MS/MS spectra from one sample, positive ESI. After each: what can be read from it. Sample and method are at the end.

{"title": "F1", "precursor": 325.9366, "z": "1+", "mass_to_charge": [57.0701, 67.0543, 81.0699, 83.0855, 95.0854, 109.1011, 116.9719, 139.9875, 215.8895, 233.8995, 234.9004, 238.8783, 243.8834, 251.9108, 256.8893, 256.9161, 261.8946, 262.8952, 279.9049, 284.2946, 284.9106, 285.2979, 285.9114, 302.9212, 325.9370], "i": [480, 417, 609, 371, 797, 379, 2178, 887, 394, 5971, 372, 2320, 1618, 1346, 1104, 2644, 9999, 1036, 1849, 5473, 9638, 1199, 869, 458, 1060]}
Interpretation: Likely inorganic or metal-containing ion. tR 9.0 min.

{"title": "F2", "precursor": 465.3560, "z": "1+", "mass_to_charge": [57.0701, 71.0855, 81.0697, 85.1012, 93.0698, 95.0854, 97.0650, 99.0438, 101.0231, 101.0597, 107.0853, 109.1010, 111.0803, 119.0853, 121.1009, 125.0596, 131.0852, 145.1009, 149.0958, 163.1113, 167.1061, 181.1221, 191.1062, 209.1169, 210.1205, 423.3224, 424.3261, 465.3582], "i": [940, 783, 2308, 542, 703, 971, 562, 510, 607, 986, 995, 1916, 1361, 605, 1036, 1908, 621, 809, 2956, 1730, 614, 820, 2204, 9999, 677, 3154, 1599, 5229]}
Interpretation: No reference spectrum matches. Formula: undetermined. Low-mass fragments fit 163.1113 C11H15O+, 149.0958 C10H13O+, 145.1009 C11H13+, 131.0852 C10H11+, 125.0596 C7H9O2+, 119.0853 C9H11+, 111.0803 C7H11O+, 109.1010 C8H13+, 107.0853 C8H11+, 101.0597 C5H9O2+, 101.0231 C4H5O3+, 99.0438 C5H7O2+, 97.0650 C6H9O+, 95.0854 C7H11+, 93.0698 C7H9+, 85.1012 C6H13+, 81.0697 C6H9+, 71.0855 C5H11+, 57.0701 C4H9+. tR 9.0 min.

{"title": "F3", "precursor": 698.5402, "z": "1+", "mass_to_charge": [89.0596, 133.0858, 311.2941, 312.2976], "i": [1261, 856, 9999, 1420], "annotation": ["C4H9O2+", "C6H13O3+", "C20H39O2+", ""]}
Interpretation: [M+NH4]+ of C36H72O11; probably CCCCCCCCCCCCCCCCCC(=O)OCCOCCOCCOCCOCCOCCOCCOCCOCCO or a near isomer. Class: Fatty Acyls. tR 8.9 min.
Structure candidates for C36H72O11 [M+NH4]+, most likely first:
  0.74 CCCCCCCCCCCCCCCCCC(=O)OCCOCCOCCOCCOCCOCCOCCOCCOCCO
  0.26 other

{"title": "F4", "precursor": 686.4807, "z": "1+", "mass_to_charge": [57.0701, 67.0542, 71.0854, 79.0541, 81.0698, 83.0854, 85.1010, 95.0853, 97.1010, 105.0697, 107.0854, 109.1011, 123.0802, 125.0959, 141.0908, 151.0753, 153.0907, 169.0857, 187.0963, 189.1118, 227.1273, 243.1222, 395.2056, 413.2163, 414.2184, 481.3514, 483.3674, 651.4446], "i": [1171, 1055, 926, 1191, 3049, 1130, 790, 3034, 2267, 779, 827, 1283, 8158, 2915, 2470, 1145, 1482, 1069, 3156, 3537, 9999, 1237, 1402, 8188, 984, 4357, 1434, 3491], "annotation": ["C4H9+", "C5H7+", "C5H11+", "C6H7+", "C6H9+", "C6H11+", "C6H13+", "C7H11+", "C7H13+", "C8H9+", "C8H11+", "C8H13+", "C8H11O+", "", "C8H13O2+", "C9H11O2+", "C9H13O2+", "C9H13O3+", "C9H15O4+", "C9H17O4+", "C12H19O4+", "C12H19O5+", "", "C21H33O8+", "", "C28H49O6+", "C28H51O6+", "C37H63O9+ loss of H2O + NH3"]}
Interpretation: Ion formula probably C37H68NO10+. tR 9.0 min.

{"title": "F5", "precursor": 629.4642, "z": "1+", "mass_to_charge": [55.0545, 57.0701, 69.0699, 71.0856, 81.0698, 83.0854, 85.1011, 95.0854, 97.1011, 107.0855, 109.1010, 111.0803, 125.0960, 129.0908, 157.0858, 175.0964, 189.1119, 213.1117, 227.1273, 245.1376, 313.2731, 355.2110, 373.2215, 441.3571, 455.3723, 469.3517, 483.3671, 611.4510], "i": [2543, 3175, 1850, 3427, 2915, 9999, 1885, 3551, 5919, 2121, 2128, 5112, 7438, 3954, 2086, 6625, 6496, 3974, 6249, 3394, 6008, 6984, 6418, 1809, 1813, 2250, 4131, 5179], "annotation": ["C4H7+", "C4H9+", "C5H9+", "C5H11+", "C6H9+", "C6H11+", "C6H13+", "C7H11+", "C7H13+", "C8H11+", "C8H13+", "C7H11O+", "", "C7H13O2+", "C8H13O3+", "C8H15O4+", "C9H17O4+", "C11H17O4+", "C12H19O4+", "C12H21O5+", "C19H37O3+", "C19H31O6+", "C19H33O7+", "C26H49O5+", "C27H51O5+", "C27H49O6+", "C28H51O6+", "C35H63O8+ loss of H2O"]}
Interpretation: Ion formula probably C35H65O9+. tR 9.0 min.

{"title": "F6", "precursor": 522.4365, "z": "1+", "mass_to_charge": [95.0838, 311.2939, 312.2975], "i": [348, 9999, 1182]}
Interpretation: Ion formula C28H60NO7+; adduct and structure open. Some main peaks are unassigned, so the spectrum may be mixed. tR 9.1 min.

{"title": "F7", "precursor": 749.4772, "z": "1+", "mass_to_charge": [57.0701, 67.0542, 71.0856, 81.0698, 83.0854, 93.0699, 95.0854, 97.1012, 107.0852, 109.1011, 121.1007, 125.0961, 163.1113, 189.1113, 211.0942, 227.1273, 249.1094, 267.1199, 268.1228, 305.1349, 313.2721, 493.2397, 494.2415, 505.3485, 506.3499, 561.3742, 562.3794, 749.4771], "i": [288, 230, 279, 304, 251, 177, 391, 341, 194, 250, 251, 491, 160, 253, 255, 477, 295, 3105, 201, 456, 194, 1257, 223, 679, 207, 1305, 263, 9999], "annotation": ["C4H9+", "C5H7+", "C5H11+", "C6H9+", "C6H11+", "C7H9+", "C7H11+", "C7H13+", "C8H11+", "C8H13+", "", "", "C11H15O+", "C9H17O4+", "C9H16NaO4+", "C12H19O4+", "C12H18NaO4+", "C12H20NaO5+", "", "C15H22NaO5+", "", "C24H38NaO9+", "", "C28H50NaO6+", "", "C31H54NaO7+", "", "C40H70NaO11+ precursor"]}
Interpretation: Ion formula probably C40H70NaO11+. This ion alone may not settle the call. tR 9.0 min.

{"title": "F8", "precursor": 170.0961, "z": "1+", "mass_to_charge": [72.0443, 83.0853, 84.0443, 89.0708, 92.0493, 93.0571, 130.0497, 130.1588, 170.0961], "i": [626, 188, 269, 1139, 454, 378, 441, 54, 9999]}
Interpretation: Ion formula C12H12N+; adduct and structure open. tR 9.0 min.

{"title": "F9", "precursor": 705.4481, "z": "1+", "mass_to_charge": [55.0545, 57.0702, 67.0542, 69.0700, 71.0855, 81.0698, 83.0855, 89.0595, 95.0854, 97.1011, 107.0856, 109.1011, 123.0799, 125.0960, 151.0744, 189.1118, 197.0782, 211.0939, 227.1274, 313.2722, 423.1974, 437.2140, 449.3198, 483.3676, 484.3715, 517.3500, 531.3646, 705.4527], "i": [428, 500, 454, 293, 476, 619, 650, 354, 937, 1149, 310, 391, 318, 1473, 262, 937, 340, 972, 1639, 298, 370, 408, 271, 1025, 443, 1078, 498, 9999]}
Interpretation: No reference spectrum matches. Formula: undetermined. Low-mass fragments fit 123.0799 C8H11O+, 109.1011 C8H13+, 107.0856 C8H11+, 97.1011 C7H13+, 95.0854 C7H11+, 89.0595 C4H9O2+, 83.0855 C6H11+, 81.0698 C6H9+, 71.0855 C5H11+, 69.0700 C5H9+, 67.0542 C5H7+, 57.0702 C4H9+, 55.0545 C4H7+. Often a marker: 89.0595 (polyethylene glycol unit); isomers are possible. tR 8.9 min.

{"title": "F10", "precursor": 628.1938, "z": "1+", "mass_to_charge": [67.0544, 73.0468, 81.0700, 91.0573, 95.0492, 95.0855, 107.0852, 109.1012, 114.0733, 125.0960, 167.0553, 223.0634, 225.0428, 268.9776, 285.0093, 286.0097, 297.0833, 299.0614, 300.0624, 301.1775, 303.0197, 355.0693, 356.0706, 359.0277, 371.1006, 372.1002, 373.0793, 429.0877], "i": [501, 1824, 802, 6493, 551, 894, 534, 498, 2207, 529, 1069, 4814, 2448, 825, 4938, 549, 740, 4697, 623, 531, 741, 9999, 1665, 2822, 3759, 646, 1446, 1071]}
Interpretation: Likely siloxane background ion. tR 9.1 min.

{"title": "F11", "precursor": 671.4719, "z": "1+", "mass_to_charge": [55.0545, 57.0701, 67.0543, 69.0699, 71.0855, 81.0698, 83.0854, 85.1011, 95.0854, 97.1011, 107.0854, 109.1010, 125.0960, 135.0803, 143.1066, 153.0907, 171.1014, 189.1120, 227.1275, 228.1308, 245.1381, 397.2216, 398.2249, 415.2323, 483.3675, 484.3712, 653.4612, 654.4649], "i": [976, 813, 984, 425, 778, 951, 1633, 540, 819, 4614, 1186, 760, 6484, 590, 549, 929, 1085, 7255, 9999, 693, 951, 5136, 609, 3408, 3847, 612, 2020, 579], "annotation": ["C4H7+", "C4H9+", "C5H7+", "C5H9+", "C5H11+", "C6H9+", "C6H11+", "C6H13+", "C7H11+", "C7H13+", "C8H11+", "C8H13+", "", "C9H11O+", "C8H15O2+", "C9H13O2+", "C9H15O3+", "C9H17O4+", "C12H19O4+", "", "C12H21O5+", "C21H33O7+", "", "C21H35O8+", "C28H51O6+", "", "C37H65O9+ loss of H2O", ""]}
Interpretation: Ion formula probably C37H67O10+. tR 9.0 min.

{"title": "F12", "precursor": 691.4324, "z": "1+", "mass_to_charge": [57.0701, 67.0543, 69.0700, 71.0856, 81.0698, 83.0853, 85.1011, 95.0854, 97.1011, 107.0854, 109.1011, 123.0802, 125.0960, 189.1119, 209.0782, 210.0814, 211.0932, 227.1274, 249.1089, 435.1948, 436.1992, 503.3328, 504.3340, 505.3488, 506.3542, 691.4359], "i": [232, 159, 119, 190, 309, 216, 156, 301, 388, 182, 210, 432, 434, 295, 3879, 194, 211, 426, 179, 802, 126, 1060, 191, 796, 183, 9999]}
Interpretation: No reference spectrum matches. Formula: undetermined. Low-mass fragments fit 123.0802 C8H11O+, 109.1011 C8H13+, 97.1011 C7H13+, 95.0854 C7H11+, 83.0853 C6H11+, 81.0698 C6H9+, 57.0701 C4H9+. tR 9.0 min.

{"title": "F13", "precursor": 399.2504, "z": "1+", "mass_to_charge": [55.0545, 57.0701, 67.0543, 69.0699, 71.0854, 81.0697, 83.0854, 85.1012, 95.0854, 97.1012, 98.9840, 101.0960, 109.1011, 121.1011, 135.1167, 142.1227, 143.0102, 147.1167, 159.1165, 161.1324, 173.1317, 189.1122, 199.0728, 299.1611, 311.2931, 372.2061, 381.3513, 399.2479], "i": [3503, 9149, 948, 886, 1109, 1664, 4287, 757, 1804, 1262, 1846, 4467, 2132, 785, 763, 955, 1848, 1474, 1980, 1363, 904, 800, 9999, 5014, 2024, 2158, 3237, 931], "annotation": ["C4H7+", "C4H9+", "C5H7+", "C5H9+", "C5H11+", "C6H9+", "C6H11+", "C6H13+", "C7H11+", "C7H13+", "H4O4P+", "C6H13O+", "C8H13+", "", "C10H15+", "", "C2H8O5P+", "C11H15+", "C12H15+", "C12H17+", "C13H17+", "C9H17O4+", "C6H16O5P+", "C12H28O6P+", "", "", "", "C18H40O7P+ precursor"]}
Interpretation: [M+H]+ of C18H39O7P; best candidate, uncertain: Tri(butoxyethyl)phosphate, CCCCOCCOP(=O)(OCCOCCCC)OCCOCCCC. tR 9.0 min.
Structure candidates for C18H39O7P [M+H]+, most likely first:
  0.66 Tri(butoxyethyl)phosphate, CCCCOCCOP(=O)(OCCOCCCC)OCCOCCCC
  0.03 tris[2-(2-methylpropoxy)ethyl] phosphate, CC(C)COCCOP(=O)(OCCOCC(C)C)OCCOCC(C)C
  0.03 tris(2-butan-2-yloxyethyl) phosphate, CCC(C)OCCOP(=O)(OCCOC(C)CC)OCCOC(C)CC
  0.28 other

{"title": "F14", "precursor": 646.4895, "z": "1+", "mass_to_charge": [55.0545, 57.0702, 69.0700, 71.0855, 81.0698, 83.0854, 85.1012, 95.0854, 97.1011, 109.1010, 111.0803, 125.0959, 129.0908, 175.0962, 189.1118, 213.1118, 227.1274, 231.1220, 245.1381, 313.2731, 355.2111, 373.2216, 441.3573, 455.3736, 469.3514, 483.3670, 611.4503, 612.4532], "i": [2705, 2988, 1980, 2639, 3357, 8871, 2065, 3454, 6274, 2046, 5444, 7826, 4375, 6845, 7914, 4414, 7724, 2232, 4924, 7416, 9999, 9135, 2863, 2558, 3491, 6513, 8720, 2102], "annotation": ["C4H7+", "C4H9+", "C5H9+", "C5H11+", "C6H9+", "C6H11+", "C6H13+", "C7H11+", "C7H13+", "C8H13+", "C7H11O+", "", "C7H13O2+", "C8H15O4+", "C9H17O4+", "C11H17O4+", "C12H19O4+", "C11H19O5+", "C12H21O5+", "C19H37O3+", "C19H31O6+", "C19H33O7+", "C26H49O5+", "C27H51O5+", "C27H49O6+", "C28H51O6+", "C35H63O8+ loss of H2O + NH3", ""]}
Interpretation: Ion formula probably C35H68NO9+. tR 9.0 min.

{"title": "F15", "precursor": 585.3959, "z": "1+", "mass_to_charge": [55.0544, 57.0701, 69.0698, 71.0855, 81.0696, 83.0490, 83.0853, 89.0597, 93.0697, 95.0854, 99.0440, 107.0851, 109.1007, 111.0801, 121.1010, 125.0962, 133.1013, 149.0955, 153.0907, 275.1089, 311.2940, 319.1359, 409.3307, 425.3405, 426.3455, 527.3905, 541.3718, 585.3964], "i": [86, 209, 88, 224, 283, 84, 81, 102, 187, 285, 159, 97, 186, 220, 82, 157, 78, 85, 397, 493, 172, 916, 79, 1792, 159, 294, 82, 9999], "annotation": ["C4H7+", "C4H9+", "C5H9+", "C5H11+", "C6H9+", "C5H7O+", "C6H11+", "C4H9O2+", "C7H9+", "C7H11+", "C5H7O2+", "C8H11+", "C8H13+", "C7H11O+", "", "", "C10H13+", "C10H13O+", "C9H13O2+", "C10H20NaO7+", "C20H39O2+", "C12H24NaO8+", "C25H45O4+", "C29H45O2+", "", "C28H56NaO7+ loss of C2H2O2", "", "C30H58NaO9+ precursor"]}
Interpretation: [M+Na]+ of C30H58O9; probably CCCCCCCCCCCCCCCCCC(=O)OCCOCCOCCOCCOCCOCC(=O)O or a near isomer. Class: Carboxylic acids and derivatives. tR 8.9 min.
Structure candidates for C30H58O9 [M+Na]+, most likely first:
  0.71 CCCCCCCCCCCCCCCCCC(=O)OCCOCCOCCOCCOCCOCC(=O)O
  0.29 other

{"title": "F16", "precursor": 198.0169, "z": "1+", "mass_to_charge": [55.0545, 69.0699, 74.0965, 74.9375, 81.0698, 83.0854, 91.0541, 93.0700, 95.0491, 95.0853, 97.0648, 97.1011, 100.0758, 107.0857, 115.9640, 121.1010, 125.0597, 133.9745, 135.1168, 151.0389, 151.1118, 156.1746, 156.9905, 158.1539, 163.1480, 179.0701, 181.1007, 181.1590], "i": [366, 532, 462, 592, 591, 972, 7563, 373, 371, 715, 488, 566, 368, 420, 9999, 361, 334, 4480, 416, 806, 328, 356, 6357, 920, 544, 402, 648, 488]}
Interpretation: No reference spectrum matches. Formula: undetermined. tR 8.9 min.

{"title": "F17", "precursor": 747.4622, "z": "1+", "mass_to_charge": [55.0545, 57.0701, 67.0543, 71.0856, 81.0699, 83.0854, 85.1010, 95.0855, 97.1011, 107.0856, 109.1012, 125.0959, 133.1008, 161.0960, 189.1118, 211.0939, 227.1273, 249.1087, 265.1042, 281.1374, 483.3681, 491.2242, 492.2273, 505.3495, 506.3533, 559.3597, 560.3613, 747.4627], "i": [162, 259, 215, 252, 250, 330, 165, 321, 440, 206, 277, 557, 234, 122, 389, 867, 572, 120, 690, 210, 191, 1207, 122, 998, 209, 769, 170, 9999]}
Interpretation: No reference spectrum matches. Formula: undetermined. Low-mass fragments fit 133.1008 C10H13+, 109.1012 C8H13+, 107.0856 C8H11+, 97.1011 C7H13+, 95.0855 C7H11+, 85.1010 C6H13+, 83.0854 C6H11+, 81.0699 C6H9+, 71.0856 C5H11+, 67.0543 C5H7+, 57.0701 C4H9+, 55.0545 C4H7+. tR 9.0 min.

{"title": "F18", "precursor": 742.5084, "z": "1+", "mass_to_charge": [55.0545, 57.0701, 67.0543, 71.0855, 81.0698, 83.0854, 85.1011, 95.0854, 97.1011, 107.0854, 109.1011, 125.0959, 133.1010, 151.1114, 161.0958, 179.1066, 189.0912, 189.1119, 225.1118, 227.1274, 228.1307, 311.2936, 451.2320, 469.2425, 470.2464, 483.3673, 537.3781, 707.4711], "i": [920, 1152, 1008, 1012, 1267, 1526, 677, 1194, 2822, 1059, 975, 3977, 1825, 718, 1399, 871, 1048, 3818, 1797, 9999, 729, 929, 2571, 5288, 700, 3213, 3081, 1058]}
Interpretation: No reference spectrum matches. Formula candidates: C40H72NO11+ (score 0.76, explains 95%). Under C40H72NO11+: peaks explained: 707.4711 C40H67O10+, 537.3781 C31H53O7+, 483.3673 C28H51O6+, 469.2425 C24H37O9+, 311.2936 C20H39O2+, 227.1274 C12H19O4+, 225.1118 C12H17O4+, 189.1119 C9H17O4+, 189.0912 C12H13O2+, 179.1066 C11H15O2+, 161.0958 C11H13O+, 151.1114 C10H15O+, 133.1010 C10H13+, 109.1011 C8H13+, 107.0854 C8H11+, 97.1011 C7H13+, 95.0854 C7H11+, 85.1011 C6H13+, 83.0854 C6H11+, 81.0698 C6H9+, 71.0855 C5H11+, 67.0543 C5H7+, 57.0701 C4H9+, 55.0545 C4H7+. Neutral losses: H2O + NH3 to 707.4711. tR 9.0 min.

{"title": "F19", "precursor": 657.4703, "z": "1+", "mass_to_charge": [55.0545, 57.0701, 67.0543, 69.0698, 71.0855, 81.0699, 83.0855, 93.0698, 95.0854, 97.1011, 107.0853, 109.0647, 109.1012, 111.0804, 121.1011, 123.1164, 125.0960, 133.1010, 135.1168, 175.0961, 189.1121, 213.1118, 227.1274, 313.2720, 383.2072, 451.3551, 469.3605, 483.3664], "i": [3654, 3766, 3532, 3995, 2161, 4866, 7880, 2922, 9999, 7085, 3763, 2080, 5054, 3543, 2753, 2350, 7554, 2813, 2114, 3608, 5974, 4754, 7864, 2015, 2878, 1984, 2291, 2041], "annotation": ["C4H7+", "C4H9+", "C5H7+", "C5H9+", "C5H11+", "C6H9+", "C6H11+", "C7H9+", "C7H11+", "C7H13+", "C8H11+", "C7H9O+", "C8H13+", "C7H11O+", "", "C9H15+", "", "C10H13+", "C10H15+", "C8H15O4+", "C9H17O4+", "C11H17O4+", "C12H19O4+", "", "C20H31O7+", "", "", "C28H51O6+"]}
Interpretation: Ion formula probably C35H65N2O9+. This ion alone may not settle the call. tR 9.0 min.

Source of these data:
Source given for the study: built environment
Mass spectrometer: Q Exactive
Study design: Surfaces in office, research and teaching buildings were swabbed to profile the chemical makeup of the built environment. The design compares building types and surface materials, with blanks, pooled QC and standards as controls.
Run details: method: C18 positive ESI Q Exactive Plus; extract: 50% ethanol
Title: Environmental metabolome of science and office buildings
